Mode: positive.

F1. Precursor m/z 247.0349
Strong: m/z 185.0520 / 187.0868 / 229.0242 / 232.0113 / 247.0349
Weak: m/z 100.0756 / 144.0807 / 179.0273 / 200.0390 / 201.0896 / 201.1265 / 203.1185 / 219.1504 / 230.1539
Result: [M+H]+ of C9H8F2N2O2S, probably 6-(difluoromethoxy)-2-methylsulfinyl-1H-benzimidazole, CS(=O)c1nc2ccc(OC(F)F)cc2[nH]1. It comes off at 5.4 min.
Ranked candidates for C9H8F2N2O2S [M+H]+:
- 6-(difluoromethoxy)-2-methylsulfinyl-1H-benzimidazole, CS(=O)c1nc2ccc(OC(F)F)cc2[nH]1 (0.70)
- other (0.30)
Peak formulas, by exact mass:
- 179.0273 = C8H7N2OS+ (*c1ccc2nc(S(C)=O)[nH]c2c1)
- 185.0520 = C8H7F2N2O+ (*c1nc2ccc(OC(F)F)cc2[nH]1)
- 200.0390 = C8H6F2N2O2+•
- 229.0242 = C9H7F2N2OS+
- 232.0113 = C8H6F2N2O2S+•
- 247.0349 = C9H9F2N2O2S+ (precursor)

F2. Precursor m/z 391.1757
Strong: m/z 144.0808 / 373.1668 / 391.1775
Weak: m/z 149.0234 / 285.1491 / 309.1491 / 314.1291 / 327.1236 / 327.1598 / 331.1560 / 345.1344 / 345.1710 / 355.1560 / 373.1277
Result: Tentative composition C21H27O7+. It comes off at 5.4 min.

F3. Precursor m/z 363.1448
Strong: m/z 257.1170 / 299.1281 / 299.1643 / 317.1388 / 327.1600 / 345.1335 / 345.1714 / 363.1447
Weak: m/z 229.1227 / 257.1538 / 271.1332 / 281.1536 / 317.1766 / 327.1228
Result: C19H23O7+; most likely C19H22O7 as [M+H]+. No structure assigned. It comes off at 5.5 min.
Peak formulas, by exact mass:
- 229.1227 = C15H17O2+
- 257.1170 = C16H17O3+
- 257.1538 = C17H21O2+
- 271.1332 = C17H19O3+
- 299.1281 = C18H19O4+
- 317.1388 = C18H21O5+
- 327.1228 = C19H19O5+
- 345.1335 = C19H21O6+
- 363.1447 = C19H23O7+ (precursor)

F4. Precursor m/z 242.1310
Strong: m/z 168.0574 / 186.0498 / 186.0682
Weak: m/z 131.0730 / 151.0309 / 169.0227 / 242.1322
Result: Tentatively threo-Dihydrobupropion, CC(NC(C)(C)C)C(O)c1cccc(Cl)c1 (C13H20ClNO, [M+H]+). It comes off at 5.5 min.
Ranked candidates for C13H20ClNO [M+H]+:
- threo-Dihydrobupropion, CC(NC(C)(C)C)C(O)c1cccc(Cl)c1 (0.69)
- other (0.31)
Peak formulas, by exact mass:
- 168.0574 = C9H11ClN+
- 186.0682 = C9H13ClNO+
- 242.1322 = C13H21ClNO+ (precursor)

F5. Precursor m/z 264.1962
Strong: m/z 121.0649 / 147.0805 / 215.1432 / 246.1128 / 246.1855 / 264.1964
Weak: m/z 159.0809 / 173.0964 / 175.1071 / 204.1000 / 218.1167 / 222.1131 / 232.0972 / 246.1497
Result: Mass differences fit H2O to 246.1855. Candidate ion formulas, none certain: C16H26NO2+ 0.92. If right, neutral C16H25NO2, [M+H]+. Under C16H26NO2+: peaks explained: 246.1855 C16H24NO+, 215.1432 C15H19O+, 147.0805 C10H11O+, 121.0649 C8H9O+. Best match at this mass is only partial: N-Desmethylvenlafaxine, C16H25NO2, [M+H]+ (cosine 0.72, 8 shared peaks). It comes off at 5.5 min.

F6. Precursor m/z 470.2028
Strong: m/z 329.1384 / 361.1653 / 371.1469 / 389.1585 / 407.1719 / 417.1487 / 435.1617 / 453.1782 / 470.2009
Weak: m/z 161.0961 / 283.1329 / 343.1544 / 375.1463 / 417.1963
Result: C22H32NO10+; most likely C22H28O10 as [M+NH4]+. No structure assigned. It comes off at 5.5 min.
Peak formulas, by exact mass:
- 161.0961 = C11H13O+
- 329.1384 = C19H21O5+
- 343.1544 = C20H23O5+
- 361.1653 = C20H25O6+
- 389.1585 = C21H25O7+
- 470.2009 = C22H32NO10+ (precursor)

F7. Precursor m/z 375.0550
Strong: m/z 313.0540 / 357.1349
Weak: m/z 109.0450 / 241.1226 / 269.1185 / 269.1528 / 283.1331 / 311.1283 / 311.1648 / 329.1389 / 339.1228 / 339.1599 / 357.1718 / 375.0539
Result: Tentative composition C18H13ClFN2O4+. It comes off at 5.5 min.
Peak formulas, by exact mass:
- 109.0450 = C7H6F+
- 313.0540 = C17H11ClFN2O+
- 375.0539 = C18H13ClFN2O4+ (precursor)

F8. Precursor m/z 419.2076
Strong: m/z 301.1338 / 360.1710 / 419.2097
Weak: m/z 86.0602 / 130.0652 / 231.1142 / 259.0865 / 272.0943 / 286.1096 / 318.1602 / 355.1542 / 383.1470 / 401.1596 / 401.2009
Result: Reads as metal adduct ion. It comes off at 5.6 min.

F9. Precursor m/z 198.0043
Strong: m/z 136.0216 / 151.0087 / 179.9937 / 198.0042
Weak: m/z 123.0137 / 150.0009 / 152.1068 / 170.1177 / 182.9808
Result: C8H8NOS2+; most likely C8H7NOS2 as [M+H]+. No structure assigned. Likely class: Benzothiazoles. It comes off at 5.6 min.
Ranked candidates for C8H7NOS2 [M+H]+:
- 2-methylsulfinyl-1,3-benzothiazole, CS(=O)c1nc2ccccc2s1 (in silico) (0.21)
- other (0.79)
Peak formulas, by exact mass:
- 136.0216 = C7H6NS+
- 150.0009 = C7H4NOS+
- 151.0087 = C7H5NOS+•
- 179.9937 = C8H6NS2+
- 182.9808 = C7H5NOS2+•
- 198.0042 = C8H8NOS2+ (precursor)

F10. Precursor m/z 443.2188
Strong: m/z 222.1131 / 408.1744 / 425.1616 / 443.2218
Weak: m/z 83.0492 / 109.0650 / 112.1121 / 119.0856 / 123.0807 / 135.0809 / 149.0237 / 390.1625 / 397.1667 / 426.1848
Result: The ion at 222.1131 would be the monomer if this is a proton-bound dimer. By mass alone: 135.0809 C9H11O+, 123.0807 C8H11O+, 119.0856 C9H11+, 112.1121 C7H14N+, 109.0650 C7H9O+, 83.0492 C5H7O+. It comes off at 5.6 min.

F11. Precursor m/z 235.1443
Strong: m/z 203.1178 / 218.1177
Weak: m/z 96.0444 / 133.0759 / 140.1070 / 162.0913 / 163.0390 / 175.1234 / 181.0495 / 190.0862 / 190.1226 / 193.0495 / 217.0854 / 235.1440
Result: C13H19N2O2+; most likely C13H18N2O2 as [M+H]+. No structure assigned. It comes off at 5.6 min.
Ranked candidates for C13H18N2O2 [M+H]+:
- Fungerin, COC(=O)C=Cc1ncn(C)c1CC=C(C)C (0.40)
- COCC12CCCN1C1Cc3conc3C1C2 (0.04)
- other (0.56)
Peak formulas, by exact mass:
- 96.0444 = C5H6NO+
- 133.0759 = C8H9N2+
- 140.1070 = C8H14NO+
- 162.0913 = C10H12NO+
- 175.1234 = C11H15N2+
- 190.0862 = C11H12NO2+
- 190.1226 = C12H16NO+
- 203.1178 = C12H15N2O+
- 218.1177 = C13H16NO2+
- 235.1440 = C13H19N2O2+ (precursor)

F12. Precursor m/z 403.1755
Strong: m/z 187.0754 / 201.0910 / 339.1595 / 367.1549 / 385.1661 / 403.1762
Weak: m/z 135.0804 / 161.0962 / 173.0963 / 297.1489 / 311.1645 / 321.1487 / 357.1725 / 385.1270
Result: C22H27O7+; most likely C22H26O7 as [M+H]+. No structure assigned. It comes off at 5.6 min.
Peak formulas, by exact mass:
- 135.0804 = C9H11O+
- 161.0962 = C11H13O+
- 173.0963 = C12H13O+
- 187.0754 = C12H11O2+
- 201.0910 = C13H13O2+
- 297.1489 = C19H21O3+
- 311.1645 = C20H23O3+
- 321.1487 = C21H21O3+
- 339.1595 = C21H23O4+
- 367.1549 = C22H23O5+
- 403.1762 = C22H27O7+ (precursor)

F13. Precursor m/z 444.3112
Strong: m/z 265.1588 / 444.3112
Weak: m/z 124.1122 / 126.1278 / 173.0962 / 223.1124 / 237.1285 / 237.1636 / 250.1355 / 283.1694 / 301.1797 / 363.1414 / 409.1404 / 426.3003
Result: C27H42NO4+; most likely C27H41NO4 as [M+H]+. No structure assigned. It comes off at 5.7 min.
Peak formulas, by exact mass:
- 124.1122 = C8H14N+
- 126.1278 = C8H16N+
- 173.0962 = C12H13O+
- 223.1124 = C16H15O+
- 237.1636 = C18H21+
- 283.1694 = C19H23O2+
- 301.1797 = C19H25O3+
- 426.3003 = C27H40NO3+
- 444.3112 = C27H42NO4+ (precursor)

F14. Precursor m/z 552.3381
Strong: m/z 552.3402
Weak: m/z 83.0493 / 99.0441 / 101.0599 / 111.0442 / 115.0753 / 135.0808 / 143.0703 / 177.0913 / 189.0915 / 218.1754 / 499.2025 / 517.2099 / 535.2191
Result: By mass alone: 143.0703 C7H11O3+, 135.0808 C9H11O+, 115.0753 C6H11O2+, 111.0442 C6H7O2+, 101.0599 C5H9O2+, 99.0441 C5H7O2+, 83.0493 C5H7O+. It comes off at 5.7 min.

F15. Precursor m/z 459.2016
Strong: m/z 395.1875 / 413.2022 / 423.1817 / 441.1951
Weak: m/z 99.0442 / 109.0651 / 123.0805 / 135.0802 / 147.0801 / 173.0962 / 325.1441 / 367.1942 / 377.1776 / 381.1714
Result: By mass alone: 135.0802 C9H11O+, 123.0805 C8H11O+, 109.0651 C7H9O+, 99.0442 C5H7O2+. It comes off at 5.8 min.

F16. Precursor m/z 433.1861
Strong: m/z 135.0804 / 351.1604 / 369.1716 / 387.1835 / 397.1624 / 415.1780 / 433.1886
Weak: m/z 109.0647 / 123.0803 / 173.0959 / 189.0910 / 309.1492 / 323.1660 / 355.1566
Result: By mass alone: 135.0804 C9H11O+, 123.0803 C8H11O+, 109.0647 C7H9O+. It comes off at 5.8 min.

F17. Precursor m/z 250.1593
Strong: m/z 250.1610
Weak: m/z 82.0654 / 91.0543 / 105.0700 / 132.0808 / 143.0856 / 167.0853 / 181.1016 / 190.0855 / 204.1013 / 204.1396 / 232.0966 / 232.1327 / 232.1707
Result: Candidate ion formulas, none certain: C18H20N+ 0.73. If right, neutral C18H19N, [M+H]+. Under C18H20N+: fragment formulas: 181.1016 C14H13+, 167.0853 C13H11+, 143.0856 C11H11+, 132.0808 C9H10N+, 105.0700 C8H9+, 91.0543 C7H7+, 82.0654 C5H8N+. It comes off at 5.8 min.

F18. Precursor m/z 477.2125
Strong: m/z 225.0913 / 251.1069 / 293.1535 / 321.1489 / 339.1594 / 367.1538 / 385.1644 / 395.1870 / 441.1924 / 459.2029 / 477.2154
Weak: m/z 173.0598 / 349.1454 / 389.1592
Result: Candidate ion formulas, none certain: C26H29N4O5+ 0.12. It comes off at 5.8 min.

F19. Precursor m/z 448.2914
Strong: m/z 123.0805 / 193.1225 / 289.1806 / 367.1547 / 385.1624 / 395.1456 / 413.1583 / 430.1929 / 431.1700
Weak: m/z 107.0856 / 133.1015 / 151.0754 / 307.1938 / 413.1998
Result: By mass alone: 133.1015 C10H13+, 123.0805 C8H11O+, 107.0856 C8H11+. It comes off at 5.9 min.

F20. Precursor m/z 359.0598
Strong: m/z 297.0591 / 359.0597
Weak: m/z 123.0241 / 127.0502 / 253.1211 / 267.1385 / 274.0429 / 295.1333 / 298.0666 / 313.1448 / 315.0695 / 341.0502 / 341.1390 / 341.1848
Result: C18H13ClFN2O3+; most likely C18H12ClFN2O3 as [M+H]+. No structure assigned. It comes off at 5.9 min.
Ranked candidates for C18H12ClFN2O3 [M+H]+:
- Cc1ncc(C(=O)O)n1-c1ccc(Cl)cc1C(=O)c1ccccc1F (0.10)
- other (0.90)
Peak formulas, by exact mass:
- 123.0241 = C7H4FO+
- 274.0429 = C15H10ClFNO+
- 297.0591 = C17H11ClFN2+
- 315.0695 = C17H13ClFN2O+
- 359.0597 = C18H13ClFN2O3+ (precursor)

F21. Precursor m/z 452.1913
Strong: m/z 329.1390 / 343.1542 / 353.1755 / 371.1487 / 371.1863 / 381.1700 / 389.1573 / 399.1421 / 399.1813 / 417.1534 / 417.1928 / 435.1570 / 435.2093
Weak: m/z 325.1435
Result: Tentative composition C22H30NO9+. This ion alone may not settle the call. It comes off at 5.9 min.
Peak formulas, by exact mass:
- 325.1435 = C20H21O4+
- 329.1390 = C19H21O5+
- 343.1542 = C20H23O5+
- 371.1487 = C21H23O6+
- 417.1534 = C22H25O8+

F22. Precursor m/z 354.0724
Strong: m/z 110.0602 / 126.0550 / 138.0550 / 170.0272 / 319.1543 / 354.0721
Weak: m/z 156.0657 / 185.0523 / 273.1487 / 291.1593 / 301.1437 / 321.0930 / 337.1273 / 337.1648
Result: [M+H]+ of C15H13F2N3O3S; probably 4'-O-Demethyl pantoprazole sulfide, COc1c(CSc2nc3ccc(OC(F)F)cc3[nH]2)[nH]ccc1=O or a near isomer. It comes off at 5.9 min.
Ranked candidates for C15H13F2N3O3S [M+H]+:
- 4'-O-Demethyl pantoprazole sulfide, COc1c(CSc2nc3ccc(OC(F)F)cc3[nH]2)[nH]ccc1=O (0.18)
- other (0.82)
Peak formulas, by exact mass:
- 110.0602 = C6H8NO+
- 126.0550 = C6H8NO2+
- 138.0550 = C7H8NO2+
- 170.0272 = C7H8NO2S+
- 185.0523 = C8H7F2N2O+
- 321.0930 = C15H13F2N3O3+•
- 354.0721 = C15H14F2N3O3S+ (precursor)

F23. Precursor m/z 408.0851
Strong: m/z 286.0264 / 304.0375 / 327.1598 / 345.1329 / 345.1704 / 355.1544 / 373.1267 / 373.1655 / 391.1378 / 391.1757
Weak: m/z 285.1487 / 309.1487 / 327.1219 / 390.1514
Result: The ion is C19H19ClNO7+. Some main peaks are unassigned, so the spectrum may be mixed. It comes off at 5.9 min.

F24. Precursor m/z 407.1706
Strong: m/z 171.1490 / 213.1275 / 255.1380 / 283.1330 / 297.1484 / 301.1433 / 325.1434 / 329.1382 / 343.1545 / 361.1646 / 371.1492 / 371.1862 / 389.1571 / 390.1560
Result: Mass differences fit 2 H2O to 371.1492, CH2O2 to 361.1646, CH2O2 + H2O to 343.1545. By mass alone: 171.1490 C9H19N2O+. It comes off at 6.0 min.

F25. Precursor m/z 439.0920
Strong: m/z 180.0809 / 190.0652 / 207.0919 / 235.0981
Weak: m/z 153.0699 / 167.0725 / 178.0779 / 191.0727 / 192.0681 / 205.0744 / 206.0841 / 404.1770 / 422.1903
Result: Candidate ion formulas, none certain: C17H19N4O8S+ 0.53. If right, neutral C17H18N4O8S, [M+H]+. It comes off at 6.0 min.

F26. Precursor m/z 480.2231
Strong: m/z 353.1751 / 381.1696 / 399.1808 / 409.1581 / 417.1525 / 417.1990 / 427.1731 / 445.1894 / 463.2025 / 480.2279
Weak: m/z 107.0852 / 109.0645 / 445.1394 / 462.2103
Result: Tentative composition C24H34NO9+. It comes off at 6.0 min.
Peak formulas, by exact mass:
- 107.0852 = C8H11+
- 109.0645 = C7H9O+
- 353.1751 = C22H25O4+
- 381.1696 = C23H25O5+
- 399.1808 = C23H27O6+
- 417.1990 = C19H31NO9+•
- 480.2279 = C24H34NO9+ (precursor)

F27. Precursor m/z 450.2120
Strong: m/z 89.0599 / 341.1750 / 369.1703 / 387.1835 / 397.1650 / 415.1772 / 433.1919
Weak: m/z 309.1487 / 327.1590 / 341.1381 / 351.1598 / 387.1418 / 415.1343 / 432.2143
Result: Tentative composition C23H32NO8+. It comes off at 6.0 min.
Ranked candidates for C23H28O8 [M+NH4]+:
- CC1(C)OC(=O)C=CC2(C)C1CC(=O)C1(C)C2CCC2(C)C(C(=O)O)OC(=O)C3OC321 (0.22)
- other (0.78)
Peak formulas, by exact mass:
- 89.0599 = C4H9O2+
- 309.1487 = C20H21O3+
- 327.1590 = C20H23O4+
- 341.1381 = C20H21O5+
- 341.1750 = C21H25O4+
- 351.1598 = C22H23O4+
- 369.1703 = C22H25O5+
- 397.1650 = C23H25O6+

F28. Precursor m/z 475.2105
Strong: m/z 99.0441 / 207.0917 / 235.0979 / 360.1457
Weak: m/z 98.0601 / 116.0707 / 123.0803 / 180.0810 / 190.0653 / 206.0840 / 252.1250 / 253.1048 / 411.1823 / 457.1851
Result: C25H27N6O4+; most likely C25H26N6O4 as [M+H]+. No structure assigned. It comes off at 6.0 min.
Peak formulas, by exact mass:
- 98.0601 = C5H8NO+
- 99.0441 = C5H7O2+
- 116.0707 = C5H10NO2+
- 123.0803 = C8H11O+
- 180.0810 = C13H10N+
- 190.0653 = C14H8N+
- 207.0917 = C14H11N2+
- 235.0979 = C14H11N4+
- 252.1250 = C14H14N5+
- 253.1048 = C9H13N6O3+
- 360.1457 = C20H18N5O2+

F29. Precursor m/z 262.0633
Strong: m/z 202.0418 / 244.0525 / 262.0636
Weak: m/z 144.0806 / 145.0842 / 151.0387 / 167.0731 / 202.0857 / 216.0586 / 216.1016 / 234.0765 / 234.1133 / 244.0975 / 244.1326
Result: Tentatively 3-(4-chlorophenyl)-3-pyridin-2-ylpropanoic acid, O=C(O)CC(c1ccc(Cl)cc1)c1ccccn1 (C14H12ClNO2, [M+H]+). Likely class: Phenylpropanoic acids. It comes off at 6.1 min.
Ranked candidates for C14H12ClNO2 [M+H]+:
- 3-(4-chlorophenyl)-3-pyridin-2-ylpropanoic acid, O=C(O)CC(c1ccc(Cl)cc1)c1ccccn1 (0.63)
- other (0.37)
Peak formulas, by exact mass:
- 144.0806 = C10H10N+
- 167.0731 = C12H9N+•
- 202.0418 = C12H9ClN+
- 202.0857 = C12H12NO2+
- 244.0525 = C14H11ClNO+
- 262.0636 = C14H13ClNO2+ (precursor)

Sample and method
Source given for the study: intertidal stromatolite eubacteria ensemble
Mass spectrometer: Q Exactive
Study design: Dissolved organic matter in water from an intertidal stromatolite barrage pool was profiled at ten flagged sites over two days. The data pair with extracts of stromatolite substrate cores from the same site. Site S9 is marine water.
Material: pool water (dissolved organic matter)
Method: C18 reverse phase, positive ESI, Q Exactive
Site: S1
Setting: stromatolite barrage pool
Project: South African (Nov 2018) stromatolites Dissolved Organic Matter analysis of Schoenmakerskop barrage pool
